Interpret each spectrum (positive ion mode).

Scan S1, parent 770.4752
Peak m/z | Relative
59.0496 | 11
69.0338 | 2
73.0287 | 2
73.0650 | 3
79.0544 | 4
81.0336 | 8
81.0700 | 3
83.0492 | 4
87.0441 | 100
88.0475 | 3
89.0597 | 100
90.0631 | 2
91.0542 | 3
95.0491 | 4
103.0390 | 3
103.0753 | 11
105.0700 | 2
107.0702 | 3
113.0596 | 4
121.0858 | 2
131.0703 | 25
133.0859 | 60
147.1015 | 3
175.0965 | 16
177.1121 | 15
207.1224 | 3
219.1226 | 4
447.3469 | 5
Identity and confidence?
Best ion formula, uncertain: C33H72NO18+. Estimated probability 0.62. Eluted at 3.3 min.
Annotated peaks: 177.1121 C8H17O4+; 175.0965 C8H15O4+; 131.0703 C6H11O3+; 113.0596 C6H9O2+; 103.0753 C5H11O2+; 95.0491 C6H7O+; 89.0597 C4H9O2+; 87.0441 C4H7O2+; 83.0492 C5H7O+; 81.0336 C5H5O+; 59.0496 C3H7O+

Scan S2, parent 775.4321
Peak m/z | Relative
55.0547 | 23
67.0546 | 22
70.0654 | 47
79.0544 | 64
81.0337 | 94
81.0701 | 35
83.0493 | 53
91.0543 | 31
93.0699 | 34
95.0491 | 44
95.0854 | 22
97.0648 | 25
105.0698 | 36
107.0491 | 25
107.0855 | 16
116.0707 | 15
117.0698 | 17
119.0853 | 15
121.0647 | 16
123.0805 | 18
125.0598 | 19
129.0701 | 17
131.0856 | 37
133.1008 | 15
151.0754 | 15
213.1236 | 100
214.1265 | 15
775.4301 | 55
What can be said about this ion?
Small ions: 131.0856 C10H11+, 129.0701 C10H9+, 119.0853 C9H11+, 117.0698 C9H9+, 116.0707 C5H10NO2+, 107.0855 C8H11+, 105.0698 C8H9+, 95.0854 C7H11+, 93.0699 C7H9+, 91.0543 C7H7+, 83.0493 C5H7O+, 81.0701 C6H9+, 81.0337 C5H5O+, 79.0544 C6H7+, 70.0654 C4H8N+, 67.0546 C5H7+, 55.0547 C4H7+. Eluted at 3.3 min.

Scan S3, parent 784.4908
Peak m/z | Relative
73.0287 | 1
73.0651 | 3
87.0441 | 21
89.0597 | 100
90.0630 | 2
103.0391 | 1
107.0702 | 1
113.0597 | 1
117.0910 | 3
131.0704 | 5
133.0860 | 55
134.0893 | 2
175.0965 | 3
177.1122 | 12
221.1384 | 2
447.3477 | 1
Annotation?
[M+NH4]+ of C34H70O18, probably HO-PEG17-OH, OCCOCCOCCOCCOCCOCCOCCOCCOCCOCCOCCOCCOCCOCCOCCOCCOCCO. Estimated probability 0.87. Eluted at 3.3 min.
Structure candidates for C34H70O18 [M+NH4]+, most likely first: HO-PEG17-OH, OCCOCCOCCOCCOCCOCCOCCOCCOCCOCCOCCOCCOCCOCCOCCOCCOCCO: 87%; none of these: 13%
Annotated peaks: 177.1122 C8H17O4+; 131.0704 C6H11O3+; 89.0597 C4H9O2+; 87.0441 C4H7O2+

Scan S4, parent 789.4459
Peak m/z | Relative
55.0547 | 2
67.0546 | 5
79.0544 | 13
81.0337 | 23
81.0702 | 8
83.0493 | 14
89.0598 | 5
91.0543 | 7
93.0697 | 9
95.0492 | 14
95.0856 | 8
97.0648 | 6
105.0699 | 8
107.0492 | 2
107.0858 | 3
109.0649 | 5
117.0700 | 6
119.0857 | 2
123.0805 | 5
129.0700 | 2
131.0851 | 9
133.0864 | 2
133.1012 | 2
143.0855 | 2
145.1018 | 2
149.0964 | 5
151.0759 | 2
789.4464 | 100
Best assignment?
[M+Na]+ of C34H70O18, probably HO-PEG17-OH, OCCOCCOCCOCCOCCOCCOCCOCCOCCOCCOCCOCCOCCOCCOCCOCCOCCO. This ion alone may not settle the call. Estimated probability 0.74. Eluted at 3.3 min.
Annotated peaks: 789.4464 precursor; 151.0759 C9H11O2+; 149.0964 C10H13O+; 145.1018 C11H13+; 143.0855 C11H11+; 131.0851 C10H11+; 129.0700 C10H9+; 123.0805 C8H11O+; 119.0857 C9H11+; 117.0700 C9H9+; 109.0649 C7H9O+; 107.0858 C8H11+; 107.0492 C7H7O+; 105.0699 C8H9+; 97.0648 C6H9O+; 95.0856 C7H11+; 95.0492 C6H7O+; 93.0697 C7H9+; 91.0543 C7H7+; 89.0598 C4H9O2+; 83.0493 C5H7O+; 81.0702 C6H9+; 81.0337 C5H5O+; 79.0544 C6H7+; 67.0546 C5H7+; 55.0547 C4H7+

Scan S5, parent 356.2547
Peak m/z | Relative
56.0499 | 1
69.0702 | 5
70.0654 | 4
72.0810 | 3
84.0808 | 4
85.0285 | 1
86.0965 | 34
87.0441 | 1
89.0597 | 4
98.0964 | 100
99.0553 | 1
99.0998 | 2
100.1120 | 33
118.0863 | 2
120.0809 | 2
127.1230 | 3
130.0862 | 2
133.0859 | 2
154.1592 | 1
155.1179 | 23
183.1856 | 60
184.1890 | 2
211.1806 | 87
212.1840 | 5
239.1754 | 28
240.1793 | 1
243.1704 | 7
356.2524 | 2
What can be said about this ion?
Best ion formula, uncertain: C18H34N3O4+. Estimated probability 0.70. Eluted at 3.3 min.
Annotated peaks: 356.2524 precursor; 243.1704 C12H23N2O3+; 239.1754 C13H23N2O2+; 211.1806 C12H23N2O+; 183.1856 C11H23N2+; 155.1179 C8H15N2O+; 100.1120 C6H14N+; 98.0964 C6H12N+; 86.0965 C5H12N+; 84.0808 C5H10N+; 70.0654 C4H8N+; 69.0702 C5H9+

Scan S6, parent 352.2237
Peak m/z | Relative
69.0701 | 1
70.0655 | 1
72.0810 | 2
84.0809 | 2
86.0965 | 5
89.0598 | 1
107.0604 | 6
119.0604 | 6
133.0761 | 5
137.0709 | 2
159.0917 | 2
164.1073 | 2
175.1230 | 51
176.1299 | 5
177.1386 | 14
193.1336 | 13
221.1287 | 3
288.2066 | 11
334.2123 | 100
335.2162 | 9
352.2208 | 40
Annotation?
C18H30N3O4+; most likely C18H29N3O4 as [M+H]+. No structure assigned. Estimated probability 0.90. Eluted at 3.3 min.
Annotated peaks: 352.2208 precursor; 334.2123 C18H28N3O3+; 288.2066 C17H26N3O+; 193.1336 C11H17N2O+; 177.1386 C11H17N2+; 175.1230 C11H15N2+; 119.0604 C7H7N2+; 107.0604 C6H7N2+; 86.0965 C5H12N+

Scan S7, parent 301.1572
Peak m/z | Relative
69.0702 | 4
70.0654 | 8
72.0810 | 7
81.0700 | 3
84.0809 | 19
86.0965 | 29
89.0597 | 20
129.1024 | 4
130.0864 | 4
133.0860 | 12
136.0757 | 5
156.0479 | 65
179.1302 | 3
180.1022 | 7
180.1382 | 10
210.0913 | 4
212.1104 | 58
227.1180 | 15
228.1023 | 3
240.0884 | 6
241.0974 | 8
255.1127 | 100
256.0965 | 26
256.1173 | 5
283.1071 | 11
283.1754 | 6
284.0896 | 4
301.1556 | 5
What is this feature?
Small ions: 89.0597 C4H9O2+, 86.0965 C5H12N+, 84.0809 C5H10N+, 72.0810 C4H10N+, 70.0654 C4H8N+. Eluted at 3.3 min.

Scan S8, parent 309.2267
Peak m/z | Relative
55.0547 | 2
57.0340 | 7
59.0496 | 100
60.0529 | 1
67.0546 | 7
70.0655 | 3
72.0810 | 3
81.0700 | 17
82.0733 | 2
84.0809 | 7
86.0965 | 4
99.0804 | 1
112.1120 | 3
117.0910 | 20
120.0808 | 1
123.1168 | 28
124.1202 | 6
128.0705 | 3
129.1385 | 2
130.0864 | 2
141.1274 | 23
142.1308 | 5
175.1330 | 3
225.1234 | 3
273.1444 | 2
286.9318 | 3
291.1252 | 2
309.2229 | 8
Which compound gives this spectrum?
C15H33O6+; most likely C15H32O6 as [M+H]+. No structure assigned. A better scan would help confirm this. Estimated probability 0.83. Eluted at 3.4 min.
Structure candidates for C15H32O6 [M+H]+, most likely first: PPG (5), CC(O)COC(C)COC(C)COC(C)COC(C)CO: 30%; CC(O)COC(C)COCC(C)OCC(C)OCC(C)O: 10%; 2-[2-(2-hydroxypropoxy)propoxy]-7-methyloctane-1,5,7-triol, CC(O)COC(C)COC(CO)CCC(O)CC(C)(C)O: 3%; none of these: 57%
Annotated peaks: 141.1274 C9H17O+; 123.1168 C9H15+; 117.0910 C6H13O2+; 81.0700 C6H9+; 67.0546 C5H7+; 59.0496 C3H7O+; 57.0340 C3H5O+

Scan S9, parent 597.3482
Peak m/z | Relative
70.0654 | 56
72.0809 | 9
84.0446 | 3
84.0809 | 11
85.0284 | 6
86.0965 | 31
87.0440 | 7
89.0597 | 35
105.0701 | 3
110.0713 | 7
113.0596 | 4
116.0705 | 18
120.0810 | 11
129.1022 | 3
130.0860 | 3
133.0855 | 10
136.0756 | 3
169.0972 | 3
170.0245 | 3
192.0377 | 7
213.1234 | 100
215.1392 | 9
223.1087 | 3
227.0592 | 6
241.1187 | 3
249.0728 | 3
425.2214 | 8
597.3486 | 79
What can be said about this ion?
Small ions: 120.0810 C8H10N+, 116.0705 C5H10NO2+, 89.0597 C4H9O2+, 87.0440 C4H7O2+, 86.0965 C5H12N+, 85.0284 C4H5O2+, 84.0809 C5H10N+, 72.0809 C4H10N+, 70.0654 C4H8N+. Eluted at 3.4 min.

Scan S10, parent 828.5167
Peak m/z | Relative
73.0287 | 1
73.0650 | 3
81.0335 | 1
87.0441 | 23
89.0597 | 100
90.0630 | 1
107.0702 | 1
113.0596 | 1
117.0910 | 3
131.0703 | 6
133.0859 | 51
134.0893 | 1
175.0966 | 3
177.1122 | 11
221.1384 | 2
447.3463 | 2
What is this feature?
[M+NH4]+ of C36H74O19, probably OCCOCCOCCOCCOCCOCCOCCOCCOCCOCCOCCOCCOCCOCCOCCOCCOCCOCCO. Estimated probability 0.70. Eluted at 3.4 min.
Structure candidates for C36H74O19 [M+NH4]+, most likely first: OCCOCCOCCOCCOCCOCCOCCOCCOCCOCCOCCOCCOCCOCCOCCOCCOCCOCCO: 70%; none of these: 30%
Annotated peaks: 177.1122 C8H17O4+; 131.0703 C6H11O3+; 89.0597 C4H9O2+; 87.0441 C4H7O2+

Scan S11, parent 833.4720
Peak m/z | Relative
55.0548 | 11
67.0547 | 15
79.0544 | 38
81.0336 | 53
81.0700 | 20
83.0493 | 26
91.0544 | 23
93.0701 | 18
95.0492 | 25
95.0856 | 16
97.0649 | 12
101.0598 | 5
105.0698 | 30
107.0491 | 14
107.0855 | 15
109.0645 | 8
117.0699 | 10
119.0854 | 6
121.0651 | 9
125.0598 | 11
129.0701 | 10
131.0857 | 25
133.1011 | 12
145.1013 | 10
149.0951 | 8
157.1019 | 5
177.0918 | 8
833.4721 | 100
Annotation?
Tentatively OCCOCCOCCOCCOCCOCCOCCOCCOCCOCCOCCOCCOCCOCCOCCOCCOCCOCCO (C36H74O19, [M+Na]+). This ion alone may not settle the call. Estimated probability 0.64. Eluted at 3.4 min.
Annotated peaks: 833.4721 precursor; 177.0918 C11H13O2+; 157.1019 C12H13+; 149.0951 C10H13O+; 145.1013 C11H13+; 131.0857 C10H11+; 129.0701 C10H9+; 125.0598 C7H9O2+; 121.0651 C8H9O+; 119.0854 C9H11+; 117.0699 C9H9+; 109.0645 C7H9O+; 107.0855 C8H11+; 107.0491 C7H7O+; 105.0698 C8H9+; 101.0598 C5H9O2+; 97.0649 C6H9O+; 95.0856 C7H11+; 95.0492 C6H7O+; 93.0701 C7H9+; 91.0544 C7H7+; 83.0493 C5H7O+; 81.0700 C6H9+; 81.0336 C5H5O+; 79.0544 C6H7+; 67.0547 C5H7+; 55.0548 C4H7+

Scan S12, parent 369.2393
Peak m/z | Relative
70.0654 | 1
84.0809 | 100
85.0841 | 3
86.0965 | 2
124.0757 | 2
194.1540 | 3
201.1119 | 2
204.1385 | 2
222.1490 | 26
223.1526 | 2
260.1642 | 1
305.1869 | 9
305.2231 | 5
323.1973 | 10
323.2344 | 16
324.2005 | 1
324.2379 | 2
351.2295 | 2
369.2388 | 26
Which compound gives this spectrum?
Losses from the precursor: CH2O2 to 323.2344. Candidate ion formulas, none certain: C19H33N2O5+ (91% of fragment height). If right, neutral C19H32N2O5, [M+H]+. Assuming C19H33N2O5+: assigned ions: 323.2344 C18H31N2O3+, 323.1973 C17H27N2O4+, 305.2231 C18H29N2O2+, 305.1869 C17H25N2O3+, 222.1490 C13H20NO2+, 84.0809 C5H10N+. Eluted at 3.4 min.

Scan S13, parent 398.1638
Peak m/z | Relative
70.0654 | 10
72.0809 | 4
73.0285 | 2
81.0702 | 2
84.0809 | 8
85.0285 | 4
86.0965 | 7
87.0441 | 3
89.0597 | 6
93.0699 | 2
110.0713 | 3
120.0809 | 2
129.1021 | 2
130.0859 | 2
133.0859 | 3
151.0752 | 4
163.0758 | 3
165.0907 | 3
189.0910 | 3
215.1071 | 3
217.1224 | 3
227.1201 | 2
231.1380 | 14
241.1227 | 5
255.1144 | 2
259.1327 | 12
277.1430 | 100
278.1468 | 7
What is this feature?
Small ions: 89.0597 C4H9O2+, 86.0965 C5H12N+, 84.0809 C5H10N+, 70.0654 C4H8N+. Eluted at 3.4 min.

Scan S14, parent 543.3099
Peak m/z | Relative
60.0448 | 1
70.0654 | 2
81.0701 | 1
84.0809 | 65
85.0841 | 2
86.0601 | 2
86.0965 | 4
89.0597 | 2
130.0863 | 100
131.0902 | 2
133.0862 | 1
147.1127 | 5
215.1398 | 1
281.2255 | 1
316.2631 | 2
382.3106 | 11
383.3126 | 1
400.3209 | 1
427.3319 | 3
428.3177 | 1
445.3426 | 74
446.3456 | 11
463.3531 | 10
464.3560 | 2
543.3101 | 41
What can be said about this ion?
Small ions: 147.1127 C6H15N2O2+, 84.0809 C5H10N+. Eluted at 3.4 min.

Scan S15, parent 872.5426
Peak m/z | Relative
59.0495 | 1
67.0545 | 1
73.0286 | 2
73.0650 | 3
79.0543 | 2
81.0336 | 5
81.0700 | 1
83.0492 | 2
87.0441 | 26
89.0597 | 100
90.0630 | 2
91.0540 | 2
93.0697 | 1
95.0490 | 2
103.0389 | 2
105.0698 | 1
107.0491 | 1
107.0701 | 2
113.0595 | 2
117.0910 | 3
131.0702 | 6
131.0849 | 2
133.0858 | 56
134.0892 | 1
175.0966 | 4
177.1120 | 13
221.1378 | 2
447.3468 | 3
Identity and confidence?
[M+NH4]+ of C38H78O20, probably OCCOCCOCCOCCOCCOCCOCCOCCOCCOCCOCCOCCOCCOCCOCCOCCOCCOCCOCCO. Estimated probability 0.72. Eluted at 3.4 min.
Structure candidates for C38H78O20 [M+NH4]+, most likely first: OCCOCCOCCOCCOCCOCCOCCOCCOCCOCCOCCOCCOCCOCCOCCOCCOCCOCCOCCO: 72%; none of these: 28%
Annotated peaks: 177.1120 C8H17O4+; 131.0702 C6H11O3+; 89.0597 C4H9O2+; 87.0441 C4H7O2+; 81.0336 C5H5O+

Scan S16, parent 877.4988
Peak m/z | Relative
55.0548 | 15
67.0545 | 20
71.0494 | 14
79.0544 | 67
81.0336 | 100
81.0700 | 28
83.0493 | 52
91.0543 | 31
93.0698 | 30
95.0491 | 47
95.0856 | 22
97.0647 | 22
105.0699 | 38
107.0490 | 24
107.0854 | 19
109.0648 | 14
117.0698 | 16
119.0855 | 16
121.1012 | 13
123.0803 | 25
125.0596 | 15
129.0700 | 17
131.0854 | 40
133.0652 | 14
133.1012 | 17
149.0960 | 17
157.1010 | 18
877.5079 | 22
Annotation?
Best ion formula, uncertain: C40H77O20+. This ion alone may not settle the call. Estimated probability 0.54. Eluted at 3.4 min.
Annotated peaks: 877.5079 precursor; 157.1010 C12H13+; 149.0960 C10H13O+; 133.0652 C9H9O+; 131.0854 C10H11+; 129.0700 C10H9+; 125.0596 C7H9O2+; 123.0803 C8H11O+; 119.0855 C9H11+; 117.0698 C9H9+; 109.0648 C7H9O+; 107.0854 C8H11+; 107.0490 C7H7O+; 105.0699 C8H9+; 97.0647 C6H9O+; 95.0856 C7H11+; 95.0491 C6H7O+; 93.0698 C7H9+; 91.0543 C7H7+; 83.0493 C5H7O+; 81.0700 C6H9+; 81.0336 C5H5O+; 79.0544 C6H7+; 71.0494 C4H7O+; 67.0545 C5H7+; 55.0548 C4H7+

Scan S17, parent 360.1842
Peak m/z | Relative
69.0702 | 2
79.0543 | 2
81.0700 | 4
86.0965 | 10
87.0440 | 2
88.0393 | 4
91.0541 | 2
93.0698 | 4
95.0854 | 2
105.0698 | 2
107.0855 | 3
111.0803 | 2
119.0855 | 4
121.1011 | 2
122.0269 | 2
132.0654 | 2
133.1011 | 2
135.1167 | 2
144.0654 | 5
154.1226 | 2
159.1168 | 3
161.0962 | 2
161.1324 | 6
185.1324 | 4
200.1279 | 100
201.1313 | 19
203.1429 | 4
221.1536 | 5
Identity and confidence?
C17H30NO5S+; most likely C17H29NO5S as [M+H]+. No structure assigned. A better scan would help confirm this. Estimated probability 0.82. Eluted at 3.5 min.
Annotated peaks: 221.1536 C14H21O2+; 203.1429 C14H19O+; 200.1279 C10H18NO3+; 161.1324 C12H17+; 144.0654 C6H10NO3+; 119.0855 C9H11+; 93.0698 C7H9+; 86.0965 C5H12N+; 81.0700 C6H9+

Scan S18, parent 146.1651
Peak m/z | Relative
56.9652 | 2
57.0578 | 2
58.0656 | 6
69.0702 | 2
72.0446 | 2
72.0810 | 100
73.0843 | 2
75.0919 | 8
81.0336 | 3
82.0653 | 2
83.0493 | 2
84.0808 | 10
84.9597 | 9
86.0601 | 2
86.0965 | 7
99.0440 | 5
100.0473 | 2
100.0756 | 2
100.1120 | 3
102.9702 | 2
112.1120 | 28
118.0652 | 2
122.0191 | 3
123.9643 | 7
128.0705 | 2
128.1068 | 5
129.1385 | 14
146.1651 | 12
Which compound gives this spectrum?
[M+H]+ of C7H19N3, probably spermidine, NCCCCNCCCN. Estimated probability 0.80. Eluted at 3.5 min.
Structure candidates for C7H19N3 [M+H]+, most likely first: spermidine, NCCCCNCCCN: 80%; none of these: 20%
Annotated peaks: 146.1651 precursor; 129.1385 C7H17N2+; 86.0965 C5H12N+; 75.0919 C3H11N2+; 72.0810 C4H10N+; 58.0656 C3H8N+

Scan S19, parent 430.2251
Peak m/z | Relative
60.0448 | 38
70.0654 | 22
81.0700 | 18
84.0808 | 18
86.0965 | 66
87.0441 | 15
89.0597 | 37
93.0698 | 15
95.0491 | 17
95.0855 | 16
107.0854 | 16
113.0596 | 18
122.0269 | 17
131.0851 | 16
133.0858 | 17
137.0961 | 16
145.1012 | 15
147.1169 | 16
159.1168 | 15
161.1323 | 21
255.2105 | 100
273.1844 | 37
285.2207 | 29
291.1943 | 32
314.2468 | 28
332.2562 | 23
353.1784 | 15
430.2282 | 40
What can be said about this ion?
Candidate ion formulas, none certain: C21H36NO6S+ (100% of fragment height). Assuming C21H36NO6S+: peaks explained: 353.1784 C19H29O4S+, 291.1943 C18H27O3+, 285.2207 C20H29O+, 273.1844 C18H25O2+, 255.2105 C19H27+, 161.1323 C12H17+, 159.1168 C12H15+, 147.1169 C11H15+, 145.1012 C11H13+, 137.0961 C9H13O+, 131.0851 C10H11+, 122.0269 C3H8NO2S+, 113.0596 C6H9O2+, 107.0854 C8H11+, 95.0855 C7H11+, 95.0491 C6H7O+, 93.0698 C7H9+, 87.0441 C4H7O2+, 86.0965 C5H12N+, 84.0808 C5H10N+, 81.0700 C6H9+, 70.0654 C4H8N+, 60.0448 C2H6NO+. Eluted at 3.5 min.

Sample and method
Source: Homo sapiens
MS platform: Q Exactive
Study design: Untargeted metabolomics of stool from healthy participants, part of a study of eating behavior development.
Method: C18 RP-UHPLC, Q Exactive, positive mode
Material: stool
Clinical group: healthy
Extract: ethanol-water (9:1)
Dataset: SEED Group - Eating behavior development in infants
Tags: Metabolomics
